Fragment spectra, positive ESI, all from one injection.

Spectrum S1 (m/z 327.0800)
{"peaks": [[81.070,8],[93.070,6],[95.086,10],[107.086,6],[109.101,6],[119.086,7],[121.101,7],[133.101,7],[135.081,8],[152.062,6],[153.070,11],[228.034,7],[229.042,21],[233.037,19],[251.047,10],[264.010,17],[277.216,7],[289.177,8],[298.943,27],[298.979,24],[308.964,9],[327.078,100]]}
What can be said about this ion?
Small ions: 135.081 C9H11O+, 121.101 C9H13+, 119.086 C9H11+, 109.101 C8H13+, 107.086 C8H11+, 95.086 C7H11+, 93.070 C7H9+, 81.070 C6H9+. Eluted at 616 s.

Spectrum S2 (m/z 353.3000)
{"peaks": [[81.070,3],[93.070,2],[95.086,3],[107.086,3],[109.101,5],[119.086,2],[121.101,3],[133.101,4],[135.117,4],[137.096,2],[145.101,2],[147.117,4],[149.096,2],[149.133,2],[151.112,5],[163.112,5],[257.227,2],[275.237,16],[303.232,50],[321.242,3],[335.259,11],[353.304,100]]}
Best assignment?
Small ions: 151.112 C10H15O+, 147.117 C11H15+, 135.117 C10H15+, 133.101 C10H13+, 121.101 C9H13+, 109.101 C8H13+, 107.086 C8H11+, 95.086 C7H11+, 81.070 C6H9+. Eluted at 618 s.

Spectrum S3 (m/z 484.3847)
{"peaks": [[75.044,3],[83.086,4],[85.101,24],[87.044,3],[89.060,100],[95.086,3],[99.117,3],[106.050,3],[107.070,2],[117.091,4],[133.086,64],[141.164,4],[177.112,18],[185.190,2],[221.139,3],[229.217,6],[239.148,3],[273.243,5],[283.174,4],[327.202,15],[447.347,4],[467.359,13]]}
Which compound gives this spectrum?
[M+NH4]+ of C24H50O8; a weak lead is CCCCCCCCCCOCCOCCOCCOCCOCCOCCOCCO or something close to it. Likely class: Organooxygen compounds. Eluted at 619 s.
Fragment ions: 467.359 = C24H51O8+ loss of NH3; 327.202 = C14H31O8+; 229.217 = C14H29O2+; 177.112 = C8H17O4+; 133.086 = C6H13O3+; 117.091 = C6H13O2+; 89.060 = C4H9O2+; 85.101 = C6H13+
Chance of each structure for C24H50O8 [M+NH4]+: CCCCCCCCCCOCCOCCOCCOCCOCCOCCOCCO: 0.65; other: 0.35

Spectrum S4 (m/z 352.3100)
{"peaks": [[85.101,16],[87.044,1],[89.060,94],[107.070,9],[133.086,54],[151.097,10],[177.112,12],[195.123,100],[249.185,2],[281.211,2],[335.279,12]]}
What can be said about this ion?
Small ions: 151.097 C6H15O4+, 133.086 C6H13O3+, 107.070 C4H11O3+, 89.060 C4H9O2+, 85.101 C6H13+. Often a marker: 133.086 (polyethylene glycol unit), 89.060 (polyethylene glycol unit); isomers are possible. Eluted at 620 s.

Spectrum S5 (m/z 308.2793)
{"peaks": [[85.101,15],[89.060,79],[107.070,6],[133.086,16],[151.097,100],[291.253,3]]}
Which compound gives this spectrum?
[M+NH4]+ of C16H34O4; a weak lead is 2-[2-(2-decoxyethoxy)ethoxy]ethanol, CCCCCCCCCCOCCOCCOCCO or something close to it. Likely class: Organooxygen compounds. Eluted at 620 s.
Fragment ions: 151.097 = C6H15O4+; 107.070 = C4H11O3+; 85.101 = C6H13+
Chance of each structure for C16H34O4 [M+NH4]+: 2-[2-(2-decoxyethoxy)ethoxy]ethanol, CCCCCCCCCCOCCOCCOCCO: 0.56; 2-[2-[2-(8-methylnonoxy)ethoxy]ethoxy]ethanol, CC(C)CCCCCCCOCCOCCOCCO: 0.11; other: 0.33

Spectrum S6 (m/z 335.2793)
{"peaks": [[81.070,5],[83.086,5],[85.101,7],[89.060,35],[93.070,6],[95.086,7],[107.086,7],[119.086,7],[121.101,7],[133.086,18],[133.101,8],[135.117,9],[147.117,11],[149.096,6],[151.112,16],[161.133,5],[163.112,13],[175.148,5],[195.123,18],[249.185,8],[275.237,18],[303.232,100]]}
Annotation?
C18H39O5+; most likely C18H38O5 as [M+H]+. No structure assigned. Eluted at 621 s.

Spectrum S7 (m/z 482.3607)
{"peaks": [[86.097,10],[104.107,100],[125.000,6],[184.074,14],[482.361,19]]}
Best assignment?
Probably LPC O-16:0, C24H52NO6P, as [M+H]+. Eluted at 621 s.
Fragment ions: 482.361 = precursor; 184.074 = C5H15NO4P+; 125.000 = C2H6O4P+; 104.107 = C5H14NO+; 86.097 = C5H12N+

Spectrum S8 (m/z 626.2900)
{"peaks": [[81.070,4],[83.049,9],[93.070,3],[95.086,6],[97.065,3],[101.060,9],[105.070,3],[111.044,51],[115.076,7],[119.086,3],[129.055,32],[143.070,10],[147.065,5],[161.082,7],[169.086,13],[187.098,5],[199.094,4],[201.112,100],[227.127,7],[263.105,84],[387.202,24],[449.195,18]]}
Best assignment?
Small ions: 169.086 C9H13O3+, 147.065 C6H11O4+, 143.070 C7H11O3+, 129.055 C6H9O3+, 115.076 C6H11O2+, 111.044 C6H7O2+, 101.060 C5H9O2+, 95.086 C7H11+, 83.049 C5H7O+. Eluted at 622 s.

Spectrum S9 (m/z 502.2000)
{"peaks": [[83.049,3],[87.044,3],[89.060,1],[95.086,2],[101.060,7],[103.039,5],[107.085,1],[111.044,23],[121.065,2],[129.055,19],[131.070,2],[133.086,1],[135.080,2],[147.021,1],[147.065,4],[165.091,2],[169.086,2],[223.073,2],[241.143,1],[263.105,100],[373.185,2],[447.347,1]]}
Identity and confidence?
Small ions: 129.055 C6H9O3+, 111.044 C6H7O2+, 101.060 C5H9O2+. Eluted at 623 s.

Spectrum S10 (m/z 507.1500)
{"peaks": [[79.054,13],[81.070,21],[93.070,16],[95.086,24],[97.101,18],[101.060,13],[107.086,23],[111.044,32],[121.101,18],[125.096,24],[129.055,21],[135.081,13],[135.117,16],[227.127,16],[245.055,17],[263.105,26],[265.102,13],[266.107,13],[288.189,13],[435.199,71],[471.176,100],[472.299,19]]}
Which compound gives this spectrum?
Small ions: 135.117 C10H15+, 135.081 C9H11O+, 129.055 C6H9O3+, 125.096 C8H13O+, 121.101 C9H13+, 111.044 C6H7O2+, 107.086 C8H11+, 101.060 C5H9O2+, 97.101 C7H13+, 95.086 C7H11+, 93.070 C7H9+, 81.070 C6H9+, 79.054 C6H7+. Eluted at 623 s.

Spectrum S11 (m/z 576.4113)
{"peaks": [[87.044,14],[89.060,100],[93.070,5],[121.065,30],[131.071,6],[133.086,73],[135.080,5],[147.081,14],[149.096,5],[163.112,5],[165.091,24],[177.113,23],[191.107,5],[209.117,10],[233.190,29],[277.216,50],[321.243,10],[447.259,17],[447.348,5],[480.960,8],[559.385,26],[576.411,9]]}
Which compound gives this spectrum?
Tentatively Anapoe-X-114, CC(C)(C)CC(C)(C)c1ccc(OCCOCCOCCOCCOCCOCCOCCOCCO)cc1 (C30H54O9, [M+NH4]+). Eluted at 624 s.
Fragment ions: 576.411 = precursor; 559.385 = C30H55O9+ loss of NH3; 447.348 = C28H47O4+; 447.259 = C22H39O9+; 277.216 = C18H29O2+; 233.190 = C16H25O+; 209.117 = C12H17O3+; 191.107 = C12H15O2+; 177.113 = C8H17O4+; 165.091 = C10H13O2+; 163.112 = C11H15O+; 149.096 = C10H13O+; 147.081 = C10H11O+; 135.080 = C9H11O+; 133.086 = C6H13O3+; 131.071 = C6H11O3+; 121.065 = C8H9O+; 93.070 = C7H9+; 89.060 = C4H9O2+; 87.044 = C4H7O2+
Chance of each structure for C30H54O9 [M+NH4]+: Anapoe-X-114, CC(C)(C)CC(C)(C)c1ccc(OCCOCCOCCOCCOCCOCCOCCOCCO)cc1: 0.53; CCCCCCCCc1ccc(OCCOCCOCCOCCOCCOCCOCCOCCO)cc1: 0.11; other: 0.36

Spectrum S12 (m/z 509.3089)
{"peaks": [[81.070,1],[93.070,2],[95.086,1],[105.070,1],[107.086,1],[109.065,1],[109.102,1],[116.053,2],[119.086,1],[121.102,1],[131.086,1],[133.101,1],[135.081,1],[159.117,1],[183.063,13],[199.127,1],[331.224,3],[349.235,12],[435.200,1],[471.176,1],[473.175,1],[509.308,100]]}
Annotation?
C26H46NaO8+; most likely C26H46O8 as [M+Na]+. No structure assigned. Eluted at 624 s.
Fragment ions: 509.308 = precursor; 349.235 = C19H34NaO4+; 331.224 = C19H32NaO3+; 183.063 = C7H12NaO4+; 159.117 = C12H15+; 135.081 = C9H11O+; 133.101 = C10H13+; 131.086 = C10H11+; 121.102 = C9H13+; 119.086 = C9H11+; 109.102 = C8H13+; 109.065 = C7H9O+; 107.086 = C8H11+; 105.070 = C8H9+; 95.086 = C7H11+; 93.070 = C7H9+; 81.070 = C6H9+

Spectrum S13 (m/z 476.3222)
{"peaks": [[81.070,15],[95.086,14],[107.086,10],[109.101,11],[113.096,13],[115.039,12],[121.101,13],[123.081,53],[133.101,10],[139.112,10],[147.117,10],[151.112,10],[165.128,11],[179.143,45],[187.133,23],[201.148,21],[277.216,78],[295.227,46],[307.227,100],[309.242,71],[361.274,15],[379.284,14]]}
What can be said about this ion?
C24H46NO8+; most likely C24H42O8 as [M+NH4]+. No structure assigned. A better scan would help confirm this. Eluted at 624 s.
Fragment ions: 379.284 = C23H39O4+ loss of CH7NO4; 361.274 = C23H37O3+; 309.242 = C19H33O3+; 295.227 = C18H31O3+; 201.148 = C11H21O3+; 187.133 = C10H19O3+; 179.143 = C12H19O+; 165.128 = C11H17O+; 151.112 = C10H15O+; 147.117 = C11H15+; 139.112 = C9H15O+; 133.101 = C10H13+; 123.081 = C8H11O+; 121.101 = C9H13+; 115.039 = C5H7O3+; 113.096 = C7H13O+; 109.101 = C8H13+; 107.086 = C8H11+; 95.086 = C7H11+; 81.070 = C6H9+

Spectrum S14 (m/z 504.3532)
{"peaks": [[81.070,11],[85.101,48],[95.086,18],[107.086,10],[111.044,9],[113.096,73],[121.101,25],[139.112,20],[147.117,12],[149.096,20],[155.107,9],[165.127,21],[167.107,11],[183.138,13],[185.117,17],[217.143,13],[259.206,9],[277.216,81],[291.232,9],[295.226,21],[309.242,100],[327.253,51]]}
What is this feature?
C26H50NO8+; most likely C26H46O8 as [M+NH4]+. No structure assigned. Eluted at 625 s.
Fragment ions: 327.253 = C19H35O4+; 309.242 = C19H33O3+; 295.226 = C18H31O3+; 277.216 = C18H29O2+; 259.206 = C18H27O+; 217.143 = C11H21O4+; 185.117 = C10H17O3+; 183.138 = C11H19O2+; 167.107 = C10H15O2+; 165.127 = C11H17O+; 155.107 = C9H15O2+; 149.096 = C10H13O+; 147.117 = C11H15+; 139.112 = C9H15O+; 121.101 = C9H13+; 113.096 = C7H13O+; 111.044 = C6H7O2+; 107.086 = C8H11+; 95.086 = C7H11+; 85.101 = C6H13+; 81.070 = C6H9+

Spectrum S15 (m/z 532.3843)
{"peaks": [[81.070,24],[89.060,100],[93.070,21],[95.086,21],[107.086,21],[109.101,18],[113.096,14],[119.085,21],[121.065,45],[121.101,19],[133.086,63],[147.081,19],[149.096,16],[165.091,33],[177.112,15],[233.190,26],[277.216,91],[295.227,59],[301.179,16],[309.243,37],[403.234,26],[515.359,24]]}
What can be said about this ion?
[M+NH4]+ of C28H50O8; a weak lead is CC(C)(C)CC(C)(C)c1ccc(OCCOCCOCCOCCOCCOCCOCCO)cc1 or something close to it. Eluted at 626 s.
Fragment ions: 515.359 = C28H51O8+ loss of NH3; 403.234 = C20H35O8+; 309.243 = C19H33O3+; 295.227 = C18H31O3+; 277.216 = C18H29O2+; 233.190 = C16H25O+; 165.091 = C10H13O2+; 149.096 = C10H13O+; 147.081 = C10H11O+; 121.101 = C9H13+; 121.065 = C8H9O+; 119.085 = C9H11+; 113.096 = C7H13O+; 109.101 = C8H13+; 107.086 = C8H11+; 95.086 = C7H11+; 93.070 = C7H9+; 81.070 = C6H9+
Chance of each structure for C28H50O8 [M+NH4]+: CC(C)(C)CC(C)(C)c1ccc(OCCOCCOCCOCCOCCOCCOCCO)cc1: 0.29; other: 0.71

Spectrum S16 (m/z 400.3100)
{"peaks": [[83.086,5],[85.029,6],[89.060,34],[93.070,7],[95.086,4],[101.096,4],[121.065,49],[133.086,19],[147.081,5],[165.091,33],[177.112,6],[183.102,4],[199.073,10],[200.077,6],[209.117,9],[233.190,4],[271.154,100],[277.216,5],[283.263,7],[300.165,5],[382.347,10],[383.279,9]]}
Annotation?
Small ions: 165.091 C10H13O2+, 133.086 C6H13O3+, 121.065 C8H9O+, 93.070 C7H9+, 89.060 C4H9O2+, 85.029 C4H5O2+. Often a marker: 133.086 (polyethylene glycol unit), 89.060 (polyethylene glycol unit); isomers are possible. Eluted at 626 s.

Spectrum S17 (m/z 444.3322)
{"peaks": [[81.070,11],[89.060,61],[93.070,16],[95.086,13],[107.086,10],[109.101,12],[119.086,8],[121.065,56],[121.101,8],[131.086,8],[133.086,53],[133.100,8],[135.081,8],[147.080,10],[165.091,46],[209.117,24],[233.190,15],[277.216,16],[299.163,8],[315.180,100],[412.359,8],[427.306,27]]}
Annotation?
Tentatively CC(C)(C)CC(C)(C)c1ccc(OCCOCCOCCOCCOCCO)cc1 (C24H42O6, [M+NH4]+). Eluted at 627 s.
Fragment ions: 427.306 = C24H43O6+ loss of NH3; 315.180 = C16H27O6+; 233.190 = C16H25O+; 209.117 = C12H17O3+; 165.091 = C10H13O2+; 147.080 = C10H11O+; 135.081 = C9H11O+; 133.100 = C10H13+; 131.086 = C10H11+; 121.101 = C9H13+; 121.065 = C8H9O+; 119.086 = C9H11+; 109.101 = C8H13+; 107.086 = C8H11+; 95.086 = C7H11+; 93.070 = C7H9+; 81.070 = C6H9+
Chance of each structure for C24H42O6 [M+NH4]+: CC(C)(C)CC(C)(C)c1ccc(OCCOCCOCCOCCOCCO)cc1: 0.54; other: 0.46

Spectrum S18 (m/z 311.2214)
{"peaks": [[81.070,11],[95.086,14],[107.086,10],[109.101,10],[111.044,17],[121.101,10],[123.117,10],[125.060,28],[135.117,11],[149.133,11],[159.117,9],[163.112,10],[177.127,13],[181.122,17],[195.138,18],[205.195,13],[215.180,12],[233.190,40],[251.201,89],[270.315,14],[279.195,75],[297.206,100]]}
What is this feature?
C18H31O4+; most likely C18H30O4 as [M+H]+. No structure assigned. Eluted at 627 s.
Fragment ions: 297.206 = C17H29O4+ loss of CH2; 279.195 = C17H27O3+ loss of CH4O; 251.201 = C16H27O2+ loss of C2H4O2; 233.190 = C16H25O+ loss of C2H6O3; 215.180 = C16H23+ loss of C2H8O4; 205.195 = C15H25+; 195.138 = C12H19O2+; 181.122 = C11H17O2+; 177.127 = C12H17O+; 163.112 = C11H15O+; 159.117 = C12H15+; 149.133 = C11H17+; 135.117 = C10H15+; 125.060 = C7H9O2+; 123.117 = C9H15+; 121.101 = C9H13+; 111.044 = C6H7O2+; 109.101 = C8H13+; 107.086 = C8H11+; 95.086 = C7H11+; 81.070 = C6H9+

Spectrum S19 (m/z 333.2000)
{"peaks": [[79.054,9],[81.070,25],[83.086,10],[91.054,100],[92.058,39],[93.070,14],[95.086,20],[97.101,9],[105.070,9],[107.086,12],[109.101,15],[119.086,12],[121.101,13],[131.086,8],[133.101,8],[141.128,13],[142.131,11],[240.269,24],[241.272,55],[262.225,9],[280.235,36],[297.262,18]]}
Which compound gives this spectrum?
Small ions: 141.128 C9H17O+, 133.101 C10H13+, 131.086 C10H11+, 121.101 C9H13+, 119.086 C9H11+, 109.101 C8H13+, 107.086 C8H11+, 105.070 C8H9+, 97.101 C7H13+, 95.086 C7H11+, 93.070 C7H9+, 91.054 C7H7+, 83.086 C6H11+, 81.070 C6H9+, 79.054 C6H7+. Often a marker: 91.054 (benzyl or tropylium); isomers are possible. Eluted at 628 s.

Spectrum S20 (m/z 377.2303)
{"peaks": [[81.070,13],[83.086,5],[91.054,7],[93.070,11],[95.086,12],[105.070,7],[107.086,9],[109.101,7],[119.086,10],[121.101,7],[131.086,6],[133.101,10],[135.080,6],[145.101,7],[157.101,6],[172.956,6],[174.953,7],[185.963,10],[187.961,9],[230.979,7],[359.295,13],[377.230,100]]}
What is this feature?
Best ion formula, uncertain: C20H34NaO5+. Eluted at 629 s.
Fragment ions: 377.230 = precursor; 157.101 = C12H13+; 145.101 = C11H13+; 135.080 = C9H11O+; 133.101 = C10H13+; 131.086 = C10H11+; 121.101 = C9H13+; 119.086 = C9H11+; 109.101 = C8H13+; 107.086 = C8H11+; 105.070 = C8H9+; 95.086 = C7H11+; 93.070 = C7H9+; 91.054 = C7H7+; 83.086 = C6H11+; 81.070 = C6H9+

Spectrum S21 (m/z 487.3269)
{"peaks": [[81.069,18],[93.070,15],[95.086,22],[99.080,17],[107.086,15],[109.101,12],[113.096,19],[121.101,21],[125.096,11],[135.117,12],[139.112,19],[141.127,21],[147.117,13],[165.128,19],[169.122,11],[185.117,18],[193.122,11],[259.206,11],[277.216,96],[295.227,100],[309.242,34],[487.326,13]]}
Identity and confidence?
C26H47O8+; most likely C26H46O8 as [M+H]+. No structure assigned. Another ion of the same compound would help confirm this. Eluted at 632 s.
Fragment ions: 487.326 = precursor; 309.242 = C19H33O3+; 295.227 = C18H31O3+; 277.216 = C18H29O2+; 259.206 = C18H27O+; 193.122 = C12H17O2+; 185.117 = C10H17O3+; 169.122 = C10H17O2+; 165.128 = C11H17O+; 147.117 = C11H15+; 141.127 = C9H17O+; 139.112 = C9H15O+; 135.117 = C10H15+; 125.096 = C8H13O+; 121.101 = C9H13+; 113.096 = C7H13O+; 109.101 = C8H13+; 107.086 = C8H11+; 99.080 = C6H11O+; 95.086 = C7H11+; 93.070 = C7H9+; 81.069 = C6H9+

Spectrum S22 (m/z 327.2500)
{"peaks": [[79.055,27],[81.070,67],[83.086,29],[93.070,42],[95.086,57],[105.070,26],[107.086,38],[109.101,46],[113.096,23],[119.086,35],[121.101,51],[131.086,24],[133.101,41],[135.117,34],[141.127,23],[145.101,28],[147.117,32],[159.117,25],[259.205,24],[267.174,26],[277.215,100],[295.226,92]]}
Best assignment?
Best ion formula, uncertain: C17H36NaO4+. Another ion of the same compound would help confirm this. Eluted at 633 s.
Fragment ions: 147.117 = C11H15+; 141.127 = C9H17O+; 135.117 = C10H15+; 133.101 = C10H13+; 121.101 = C9H13+; 119.086 = C9H11+; 113.096 = C7H13O+; 109.101 = C8H13+; 107.086 = C8H11+; 105.070 = C8H9+; 95.086 = C7H11+; 93.070 = C7H9+; 83.086 = C6H11+; 81.070 = C6H9+; 79.055 = C6H7+

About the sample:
Source given for the study: environmental samples
Mass spectrometer: Q Exactive
Study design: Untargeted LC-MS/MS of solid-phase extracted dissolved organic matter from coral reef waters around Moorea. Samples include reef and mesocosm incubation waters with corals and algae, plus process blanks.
Extract: solid-phase extraction (PPL)
Material: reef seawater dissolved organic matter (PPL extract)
Setting: coral reef, Moorea
Project: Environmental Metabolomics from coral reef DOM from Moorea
